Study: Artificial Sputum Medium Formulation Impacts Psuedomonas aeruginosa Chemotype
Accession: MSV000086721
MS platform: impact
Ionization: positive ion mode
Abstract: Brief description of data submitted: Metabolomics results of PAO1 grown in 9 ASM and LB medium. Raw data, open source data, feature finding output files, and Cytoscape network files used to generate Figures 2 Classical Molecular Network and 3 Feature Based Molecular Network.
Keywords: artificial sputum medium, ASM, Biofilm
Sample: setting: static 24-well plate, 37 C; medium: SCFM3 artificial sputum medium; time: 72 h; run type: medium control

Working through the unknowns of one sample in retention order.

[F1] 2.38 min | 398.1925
m/z 83.061   1389 (C4H7N2+) / 87.066   743 / 95.060   1168 (C5H7N2+) / 110.071   9135 (C5H8N3+) / 111.073   702 / 156.078   2622 (C6H10N3O2+) / 245.165   1266 (C15H21N2O+) / 263.178   1111 / 272.176   850 (C16H22N3O+) / 290.184   1675 / 291.191   727 / 293.188   768 (C16H25N2O3+) / 308.195   7900 (C16H26N3O3+ (C2H2O4 lost)) / 309.198   1993 / 352.187   9149 (C17H26N3O5+ (CH2O2 lost)) / 353.191   1814 / 354.198   2303 / 398.193   9999 (precursor).
Likely formula C18H27N3O7 ([M+H]+, ion C18H28N3O7+). Estimated probability 0.88.
Structure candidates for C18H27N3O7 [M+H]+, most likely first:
- 0.17 O=C(CCCCCCCCC(C(=O)O)C(=O)O)NC(Cc1cnc[nH]1)C(=O)O (in silico)
- 0.83 none of these

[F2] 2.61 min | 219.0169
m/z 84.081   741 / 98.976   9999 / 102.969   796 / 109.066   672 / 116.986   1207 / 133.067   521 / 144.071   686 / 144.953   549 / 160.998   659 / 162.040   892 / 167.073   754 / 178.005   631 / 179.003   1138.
Reads as inorganic or metal-containing ion. A better scan would help confirm this. Estimated probability 0.78.

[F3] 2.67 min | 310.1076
m/z 130.085   817 / 136.075   857 (C8H10NO+) / 137.046   1232 / 139.059   991 / 143.000   749 / 154.069   1178 / 163.070   964 / 184.070   1887 / 189.009   1031 / 210.052   1860 / 210.091   3454 (C14H12NO+) / 217.060   817 / 238.087   9999 (C15H12NO2+ (C3H4O2 lost)) / 239.086   2863 / 258.095   790 / 282.076   6088 (C16H12NO4+ (C2H4 lost)) / 283.081   1459 / 310.108   3908 (precursor).
Tentative composition C18H16NO4+. Estimated probability 0.54.
Structure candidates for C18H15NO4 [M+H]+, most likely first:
- 0.23 ethyl 4-(1,3-dioxo-4H-isoquinolin-2-yl)benzoate, CCOC(=O)c1ccc(N2C(=O)Cc3ccccc3C2=O)cc1
- 0.77 none of these

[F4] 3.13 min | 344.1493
m/z 84.082   1997 (C5H10N+) / 134.986   1161 / 159.003   823 / 198.091   9999 (C13H12NO+) / 199.094   2766 / 200.053   810 / 227.063   1241 / 238.095   1620 / 240.100   5195 / 241.106   1133 / 256.095   3576 (C15H14NO3+ (C4H8O2 lost)) / 266.080   6572 (C16H12NO3+ (C3H10O2 lost)) / 267.089   2442 / 298.106   8256 (C17H16NO4+ (C2H6O lost)) / 299.105   1039 / 311.115   1214 / 312.125   8583 (C18H18NO4+ (CH4O lost)) / 344.151   3886 (precursor).
Likely formula C19H21NO5 ([M+H]+, ion C19H22NO5+). Estimated probability 0.73.

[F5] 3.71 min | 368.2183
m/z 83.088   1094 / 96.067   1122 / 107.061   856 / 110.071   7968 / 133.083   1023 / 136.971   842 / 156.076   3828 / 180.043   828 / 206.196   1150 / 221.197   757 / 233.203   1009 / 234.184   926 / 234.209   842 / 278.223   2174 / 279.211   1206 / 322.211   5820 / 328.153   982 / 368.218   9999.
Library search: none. Tentative formulas, best first: C18H30N3O5+ (score 0.31, explains 67%).

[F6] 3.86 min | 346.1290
m/z 141.137   553 / 152.061   648 / 227.060   734 / 227.095   972 / 238.085   1363 (C15H12NO2+) / 241.069   591 (C11H13O6+) / 254.082   734 (C15H12NO3+ (C3H8O3 lost)) / 256.098   1001 (C15H14NO3+ (C3H6O3 lost)) / 258.110   619 / 282.078   7836 (C16H12NO4+ (C2H8O2 lost)) / 283.087   1249 / 298.071   2553 (C16H12NO5+ (C2H8O lost)) / 299.075   3423 / 300.087   9999 (C16H14NO5+ (C2H6O lost)) / 301.088   2002 / 304.156   1125 / 317.090   906 / 318.102   715.
Tentative composition C18H20NO6+. Estimated probability 0.56.

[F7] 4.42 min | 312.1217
m/z 84.087   781 / 111.049   1085 / 115.134   1650 / 138.910   1128 / 154.066   1794 (C11H8N+) / 184.073   955 / 201.083   998 / 212.071   3183 (C13H10NO2+) / 212.107   1592 (C14H14NO+) / 217.077   926 / 231.095   868 / 238.088   868 (C15H12NO2+ (C3H6O2 lost)) / 240.101   9999 (C15H14NO2+ (C3H4O2 lost)) / 241.105   1230 / 266.084   1505 / 284.093   8075 (C16H14NO4+ (C2H4 lost)) / 285.091   1750 / 312.123   6137 (precursor).
Likely formula C18H17NO4 ([M+H]+, ion C18H18NO4+). Estimated probability 0.77.

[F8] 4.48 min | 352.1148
m/z 84.079   213 / 99.076   193 / 123.118   331 (C9H15+) / 131.008   295 / 139.051   1421 / 140.972   213 / 155.932   197 / 171.114   272 / 221.129   209 / 306.082   228 / 312.122   614 / 313.127   268 / 324.085   669 (C16H15NNaO5+ (C2H4 lost)) / 334.105   3818 (C18H17NNaO4+ (H2O lost)) / 335.110   382 / 336.110   291 / 350.098   303 / 352.114   9999 (precursor).
Tentative composition C18H19NNaO5+. A better scan would help confirm this. Estimated probability 0.77.
Structure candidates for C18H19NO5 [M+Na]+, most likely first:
- 0.17 4,5-dimethoxy-2-(3-phenylpropanoylamino)benzoic acid, COc1cc(NC(=O)CCc2ccccc2)c(C(=O)O)cc1OC
- 0.83 none of these

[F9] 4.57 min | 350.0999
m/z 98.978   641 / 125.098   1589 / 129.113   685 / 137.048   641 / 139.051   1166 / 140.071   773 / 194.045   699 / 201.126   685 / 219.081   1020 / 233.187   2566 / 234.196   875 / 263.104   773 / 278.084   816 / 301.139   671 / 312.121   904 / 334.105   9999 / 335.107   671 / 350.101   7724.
Tentative composition C18H17NNaO5+. A better scan would help confirm this.

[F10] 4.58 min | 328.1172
m/z 240.065   524 (C14H10NO3+ (C4H8O2 lost)) / 282.076   7987 (C16H12NO4+ (C2H6O lost)) / 283.080   1289 / 284.090   9999 (C16H14NO4+ (C2H4O lost)) / 285.096   798 / 300.085   1078 (C16H14NO5+ (C2H4 lost)).
Likely formula C18H17NO5 ([M+H]+, ion C18H18NO5+). Estimated probability 0.72.

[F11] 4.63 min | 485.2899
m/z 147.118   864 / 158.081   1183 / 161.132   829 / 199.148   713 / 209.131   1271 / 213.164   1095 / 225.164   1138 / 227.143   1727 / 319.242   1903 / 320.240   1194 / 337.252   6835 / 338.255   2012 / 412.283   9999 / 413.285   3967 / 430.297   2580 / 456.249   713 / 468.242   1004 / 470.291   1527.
Tentative composition C22H46O9P+. The call may need more than this one scan.

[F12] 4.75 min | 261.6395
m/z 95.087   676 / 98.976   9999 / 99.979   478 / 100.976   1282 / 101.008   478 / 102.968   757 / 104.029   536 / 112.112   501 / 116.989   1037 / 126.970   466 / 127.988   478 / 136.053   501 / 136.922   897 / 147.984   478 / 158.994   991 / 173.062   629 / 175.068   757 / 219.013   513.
Reads as inorganic or metal-containing ion. Estimated probability 0.80.

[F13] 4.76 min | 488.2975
m/z 98.022   203 / 134.984   180 / 152.949   174 / 184.071   128 / 209.137   149 (C9H21O5+) / 282.258   176 / 325.004   142 / 338.253   169 (C16H36NO6+) / 385.113   270 / 412.287   201 (C26H38NO3+ (H5NaO3 lost)) / 413.267   1166 (C24H38NaO4+ (C2H5NO2 lost)) / 414.271   213 / 425.264   135 (C25H38NaO4+ (CH5NO2 lost)) / 441.149   130 / 456.251   201 / 470.286   654 (C26H41NNaO5+ (H2O lost)) / 471.291   320 / 488.298   9999 (precursor).
[M+Na]+ of C26H43NO6; probably glycocholic acid, CC(CCC(=O)NCC(=O)O)C1CCC2C3C(O)CC4CC(O)CCC4(C)C3CC(O)C12C or a near isomer. Likely class: Steroids and steroid derivatives. Estimated probability 0.84.
Structure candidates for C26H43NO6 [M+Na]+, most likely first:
- 0.06 CC(CCC(=O)NCC(=O)O)C1CCC2C3(O)CCC4CC(O)CCC4(C)C3CC(O)C12C
- 0.05 CC(CCC=O)C1CCC2C3C(O)CC4CC(O)(NCC(=O)O)CCC4(C)C3CC(O)C12C
- 0.05 glycocholic acid, CC(CCC(=O)NCC(=O)O)C1CCC2C3C(O)CC4CC(O)CCC4(C)C3CC(O)C12C
- 0.05 glycohyocholic acid, CC(CCC(=O)NCC(=O)O)C1CCC2C3C(O)C(O)C4CC(O)CCC4(C)C3CCC12C
- 0.05 CC(CCC(=O)NCC(=O)O)C1CCC2C3CC(O)C4(O)CC(O)CCC4(C)C3CCC12C
- 0.74 none of these

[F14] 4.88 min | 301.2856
m/z 183.175   1118 (C12H23O+) / 240.232   9999 (C15H30NO+ (C2H7NO lost)) / 241.235   1472 / 256.059   533.
[M+H]+ of C17H36N2O2; probably lauramidopropyl dimethylamine oxide, CCCCCCCCCCCC(=O)NCCC[N+](C)(C)[O-] or a near isomer. Likely class: Fatty Acyls. Estimated probability 0.74.
Structure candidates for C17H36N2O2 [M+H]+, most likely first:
- 0.74 lauramidopropyl dimethylamine oxide, CCCCCCCCCCCC(=O)NCCC[N+](C)(C)[O-]
- 0.26 none of these

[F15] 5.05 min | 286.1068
m/z 184.112   911 (C13H14N+) / 212.106   1599 (C14H14NO+ (C2H2O3 lost)) / 268.096   9999 (C16H14NO3+ (H2O lost)) / 269.100   1272.
[M+H]+ of C16H15NO4, probably Coumarin 343, O=C(O)c1cc2cc3c4c(c2oc1=O)CCCN4CCC3. Likely class: Coumarins and derivatives. Estimated probability 0.82.
Structure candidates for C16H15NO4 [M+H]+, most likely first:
- 0.82 Coumarin 343, O=C(O)c1cc2cc3c4c(c2oc1=O)CCCN4CCC3
- 0.18 none of these

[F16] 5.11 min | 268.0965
m/z 93.046   407 / 97.996   475 / 106.049   390 / 131.088   398 / 136.063   1025 / 145.046   390 / 157.083   466 / 160.978   678 / 168.076   398 / 173.134   381 / 182.091   415 / 184.111   7314 (C13H14N+ (C3O3 lost)) / 185.114   1246 / 192.959   458 / 196.109   687 / 212.108   3940 (C14H14NO+ (C2O2 lost)) / 249.100   712 / 268.097   9999 (precursor).
Ion formula C16H14NO3+; adduct and structure open. Likely class: Coumarins and derivatives. A better scan would help confirm this. Estimated probability 0.95.
Structure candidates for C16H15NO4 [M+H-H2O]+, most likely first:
- 0.30 Coumarin 343, O=C(O)c1cc2cc3c4c(c2oc1=O)CCCN4CCC3
- 0.70 none of these

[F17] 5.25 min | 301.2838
m/z 95.085   555 (C7H11+) / 98.977   568 / 140.931   485 / 183.174   715 (C12H23O+) / 212.108   823 / 240.233   9999 (C15H30NO+ (C2H7NO lost)) / 241.236   1321 / 254.083   466 / 268.096   4262 / 269.096   644.
[M+H]+ of C17H36N2O2; a weak lead is lauramidopropyl dimethylamine oxide, CCCCCCCCCCCC(=O)NCCC[N+](C)(C)[O-] or something close to it. Estimated probability 0.66.
Structure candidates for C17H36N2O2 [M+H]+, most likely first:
- 0.66 lauramidopropyl dimethylamine oxide, CCCCCCCCCCCC(=O)NCCC[N+](C)(C)[O-]
- 0.34 none of these

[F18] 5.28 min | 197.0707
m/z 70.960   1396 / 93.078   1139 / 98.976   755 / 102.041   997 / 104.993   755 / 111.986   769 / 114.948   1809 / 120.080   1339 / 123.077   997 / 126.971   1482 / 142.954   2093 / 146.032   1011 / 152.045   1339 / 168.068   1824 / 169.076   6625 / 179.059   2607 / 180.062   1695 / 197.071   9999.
Likely formula C12H8N2O ([M+H]+, ion C12H9N2O+).

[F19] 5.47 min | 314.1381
m/z 212.108   1066 (C14H14NO+) / 268.096   9999 (C16H14NO3+ (C2H6O lost)) / 269.100   1743.
[M+H]+ of C18H19NO4, probably Coumarin 314, CCOC(=O)c1cc2cc3c4c(c2oc1=O)CCCN4CCC3. Likely class: Coumarins and derivatives. Estimated probability 0.87.
Structure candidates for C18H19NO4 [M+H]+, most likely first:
- 0.87 Coumarin 314, CCOC(=O)c1cc2cc3c4c(c2oc1=O)CCCN4CCC3
- 0.13 none of these

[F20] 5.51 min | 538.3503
m/z 104.108   2900 (C5H14NO+) / 125.000   816 (C2H6O4P+) / 140.073   580 / 145.025   600 (C2H10O5P+) / 184.073   9999 (C5H15NO4P+) / 185.072   425 / 186.074   425 / 187.071   593 / 210.080   573 / 310.156   472 / 336.121   809 / 520.339   4362 (C26H51NO7P+ (H2O lost)) / 521.348   1659.
Likely the lipid LPC 18:1;O (C26H52NO8P, [M+H]+). Estimated probability 0.87.

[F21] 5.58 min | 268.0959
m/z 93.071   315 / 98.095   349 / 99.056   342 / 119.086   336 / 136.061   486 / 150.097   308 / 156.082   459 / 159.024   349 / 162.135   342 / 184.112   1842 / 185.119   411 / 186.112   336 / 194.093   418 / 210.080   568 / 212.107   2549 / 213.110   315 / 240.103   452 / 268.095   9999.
Tentative composition C16H14NO3+.

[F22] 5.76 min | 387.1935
m/z 101.060   698 (C5H9O2+) / 147.117   532 (C11H15+) / 175.015   9999 (C6H8O4P+) / 176.018   1112 / 223.094   439 / 227.048   668 (C10H12O4P+) / 231.077   1053 (C10H16O4P+) / 275.067   1254 (C11H16O6P+) / 331.130   6420 (C15H24O6P+ (C4H8 lost)) / 332.133   1185.
Tentative composition C19H32O6P+. Estimated probability 0.66.
Structure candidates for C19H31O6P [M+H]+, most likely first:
- 0.18 CC(C)(C)c1ccc(OP2(=O)OCC(CO)(CO)CO2)c(C(C)(C)C)c1 (in silico)
- 0.82 none of these

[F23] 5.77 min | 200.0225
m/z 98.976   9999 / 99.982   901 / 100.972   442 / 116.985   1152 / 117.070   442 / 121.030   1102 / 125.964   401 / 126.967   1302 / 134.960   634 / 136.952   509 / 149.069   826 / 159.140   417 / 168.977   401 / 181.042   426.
Reads as inorganic or metal-containing ion. Estimated probability 0.80.

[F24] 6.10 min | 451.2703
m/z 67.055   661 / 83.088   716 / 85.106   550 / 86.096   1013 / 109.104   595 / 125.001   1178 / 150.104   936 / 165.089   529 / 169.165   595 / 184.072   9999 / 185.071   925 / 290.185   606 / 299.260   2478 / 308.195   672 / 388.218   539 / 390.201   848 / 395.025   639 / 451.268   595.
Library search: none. No confident formula.

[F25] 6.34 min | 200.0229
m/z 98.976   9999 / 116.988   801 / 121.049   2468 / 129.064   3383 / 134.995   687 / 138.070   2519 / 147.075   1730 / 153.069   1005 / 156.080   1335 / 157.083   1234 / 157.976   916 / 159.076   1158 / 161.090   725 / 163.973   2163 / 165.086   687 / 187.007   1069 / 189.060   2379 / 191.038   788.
Reads as inorganic or metal-containing ion. A better scan would help confirm this. Estimated probability 0.78.
